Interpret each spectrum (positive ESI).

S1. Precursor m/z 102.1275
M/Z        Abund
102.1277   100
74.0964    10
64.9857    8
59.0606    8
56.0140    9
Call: Tentatively Triethylamine, CCN(CC)CC (C6H15N, [M+H]+). RT 180 s. Energy setting: 50.

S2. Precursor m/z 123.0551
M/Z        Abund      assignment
123.0552   100        C6H7N2O+ precursor
96.0439    5          C5H6NO+ loss of HCN
80.0495    20         C5H6N+ loss of HNCO
42.0687    3
Call: [M+H]+ of C6H6N2O; a weak lead is Nicotinamide, NC(=O)c1cccnc1 or something close to it. Confidence 0.53. RT 178 s. Energy setting: 50.
Chance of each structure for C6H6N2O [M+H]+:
Nicotinamide, NC(=O)c1cccnc1: 0.49
Isonicotinamide, NC(=O)c1ccncc1: 0.18
4H-pyrrolo[1,2-e][1,2,5]oxadiazine, C1=NOc2cccn2C1: 0.03
something else: 0.30

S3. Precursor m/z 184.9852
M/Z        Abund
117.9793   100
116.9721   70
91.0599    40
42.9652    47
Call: Reads as inorganic or metal-containing ion. Confidence 0.65. RT 178 s. Energy setting: 50.

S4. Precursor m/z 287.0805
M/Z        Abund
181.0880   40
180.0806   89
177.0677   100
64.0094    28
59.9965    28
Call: Tentative composition C9H21O6P2+. This scan alone may not settle the call. Some main peaks are unassigned, so the spectrum may be mixed. RT 183 s. Energy setting: 50.

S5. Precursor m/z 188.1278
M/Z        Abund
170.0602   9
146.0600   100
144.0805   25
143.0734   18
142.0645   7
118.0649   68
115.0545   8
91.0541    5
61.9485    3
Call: The ion is C9H18NO3+. This scan alone may not settle the call. Some main peaks are unassigned, so the spectrum may be mixed. The spectrum may be mixed. RT 177 s. Energy setting: 50.

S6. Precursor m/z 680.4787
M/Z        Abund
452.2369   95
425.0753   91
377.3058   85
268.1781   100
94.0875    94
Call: Tentative composition C42H67NO4P+. This ion alone may not settle the call. RT 177 s. Energy setting: 50.

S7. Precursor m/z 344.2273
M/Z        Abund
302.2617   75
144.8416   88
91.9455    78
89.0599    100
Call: Tentatively heptaethylene glycol, OCCOCCOCCOCCOCCOCCOCCO (C14H30O8, [M+NH4]+). Some main peaks are unassigned, so the spectrum may be mixed. RT 181 s. Energy setting: 50.

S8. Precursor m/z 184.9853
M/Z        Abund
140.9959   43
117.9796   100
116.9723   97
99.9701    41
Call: Reads as inorganic or metal-containing ion. Confidence 0.65. RT 183 s. Energy setting: 50.

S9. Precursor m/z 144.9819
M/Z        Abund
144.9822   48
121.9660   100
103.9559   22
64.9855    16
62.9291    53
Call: Reads as inorganic or metal-containing ion. Confidence 0.65. RT 177 s. Energy setting: 50.

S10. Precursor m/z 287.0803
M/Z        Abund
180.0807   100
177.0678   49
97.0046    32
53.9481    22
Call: Tentative composition C9H21O6P2+. This scan alone may not settle the call. Some main peaks are unassigned, so the spectrum may be mixed. RT 177 s. Energy setting: 50.

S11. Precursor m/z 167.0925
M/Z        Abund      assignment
139.0972   37         C6H11N4+ loss of CO
134.9798   30
122.0714   52         C6H8N3+ loss of CH3NO
81.0448    100        C4H5N2+ loss of C3H6N2O
45.0445    32
Call: Tentatively 4-amino-5-formamidomethyl-2-methylpyrimidine, Cc1ncc(CNC=O)c(N)n1 (C7H10N4O, [M+H]+). Confidence 0.56. RT 179 s. Energy setting: 50.
Chance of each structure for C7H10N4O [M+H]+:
4-amino-5-formamidomethyl-2-methylpyrimidine, Cc1ncc(CNC=O)c(N)n1: 0.56
something else: 0.44

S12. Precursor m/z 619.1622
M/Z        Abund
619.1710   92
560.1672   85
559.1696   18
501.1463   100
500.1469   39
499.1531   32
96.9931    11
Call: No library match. Ranked ion formulas (unconfirmed): C32H26F3N4O4S+, score 0.95. Top candidate: [M+H]+ of C32H25F3N4O4S. Assuming C32H26F3N4O4S+: fragments: 500.1469 C30H21F3NO3+, 96.9931 CH2FO4+. The spectrum may be mixed. RT 177 s. Energy setting: 50.

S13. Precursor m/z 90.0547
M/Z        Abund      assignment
90.0546    10         C3H8NO2+ precursor
77.9850    10
72.0810    23
49.0773    10
44.0494    100        C2H6N+ loss of CH2O2
Call: Likely formula C3H7NO2 ([M+H]+, ion C3H8NO2+). Confidence 0.85. RT 180 s. Energy setting: 50.
Chance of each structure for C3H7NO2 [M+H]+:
Sarcosine, CNCC(=O)O: 0.34
something else: 0.66

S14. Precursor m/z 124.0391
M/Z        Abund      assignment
124.0393   100        C6H6NO2+ precursor
108.9469   6
80.0496    12         C5H6N+ loss of CO2
Call: [M+H]+ of C6H5NO2, probably nicotinic acid, O=C(O)c1cccnc1. Likely class: Pyridines and derivatives. This scan alone may not settle the call. Confidence 0.71. The spectrum may be mixed. RT 179 s. Energy setting: 50.
Chance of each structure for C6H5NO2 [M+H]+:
nicotinic acid, O=C(O)c1cccnc1: 0.71
Isonicotinic acid, O=C(O)c1ccncc1: 0.09
something else: 0.20

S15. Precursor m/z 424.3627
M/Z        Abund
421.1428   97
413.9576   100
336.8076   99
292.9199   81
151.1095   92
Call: Tentative composition C22H50NO6+. This scan alone may not settle the call. Some main peaks are unassigned, so the spectrum may be mixed. RT 181 s. Energy setting: 50.

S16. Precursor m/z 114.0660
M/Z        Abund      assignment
114.0660   100        C4H8N3O+ precursor
78.0287    8
44.0711    8
44.0495    89         C2H6N+ loss of C2H2N2O
Call: Likely formula C4H7N3O ([M+H]+, ion C4H8N3O+). Confidence 0.76. RT 178 s. Energy setting: 50.
Chance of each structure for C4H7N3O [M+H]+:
Creatinine, CN1CC(=O)NC1=N: 0.37
something else: 0.63

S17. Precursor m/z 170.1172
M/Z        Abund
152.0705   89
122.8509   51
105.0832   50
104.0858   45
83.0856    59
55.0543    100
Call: Tentative composition C9H16NO2+. Some main peaks are unassigned, so the spectrum may be mixed. RT 180 s. Energy setting: 50.

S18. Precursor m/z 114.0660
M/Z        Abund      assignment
114.0659   100        C4H8N3O+ precursor
106.9627   7
94.9241    7
78.9113    9
44.0494    97         C2H6N+ loss of C2H2N2O
Call: Likely formula C4H7N3O ([M+H]+, ion C4H8N3O+). Confidence 0.76. RT 184 s. Energy setting: 50.
Chance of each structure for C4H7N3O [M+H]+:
Creatinine, CN1CC(=O)NC1=N: 0.37
something else: 0.63

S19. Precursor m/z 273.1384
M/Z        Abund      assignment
180.0809   100        C13H10N+ loss of C6H7N
167.0727   95         C12H9N+•
91.9808    45
66.9310    47
Call: The ion is C19H17N2+. This scan alone may not settle the call. Confidence 0.97. RT 182 s. Energy setting: 50.
Chance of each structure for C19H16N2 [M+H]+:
9-(2-pyridin-2-ylethyl)carbazole, c1ccc(CCn2c3ccccc3c3ccccc32)nc1: 0.07
9-(2-pyridin-4-ylethyl)carbazole, c1ccc2c(c1)c1ccccc1n2CCc1ccncc1: 0.05
something else: 0.88

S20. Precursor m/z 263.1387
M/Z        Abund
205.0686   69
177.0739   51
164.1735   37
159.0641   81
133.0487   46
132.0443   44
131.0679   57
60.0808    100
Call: Tentative composition C14H19N2O3+. Some main peaks are unassigned, so the spectrum may be mixed. RT 183 s. Energy setting: 50.

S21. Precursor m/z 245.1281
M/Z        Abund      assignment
245.1275   100        C14H17N2O2+ precursor
182.0246   44
59.0728    43
58.0650    67         C3H8N+ loss of C11H9NO2
Call: Tentative composition C14H17N2O2+. Confidence 0.72. RT 182 s. Energy setting: 50.

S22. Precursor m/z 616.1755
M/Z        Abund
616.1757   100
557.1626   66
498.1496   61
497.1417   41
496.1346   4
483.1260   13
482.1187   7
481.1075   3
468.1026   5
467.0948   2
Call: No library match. Ranked ion formulas (unconfirmed): C24H36NNaO14P+, score 0.33. RT 180 s. Energy setting: 50.

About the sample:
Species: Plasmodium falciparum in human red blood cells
MS platform: Thermo Orbitrap Exploris 240
Health: infected
Dose: 41 µM
Time: 8 h
Strain: PfD7-GFP
Material: red blood cells
Sample: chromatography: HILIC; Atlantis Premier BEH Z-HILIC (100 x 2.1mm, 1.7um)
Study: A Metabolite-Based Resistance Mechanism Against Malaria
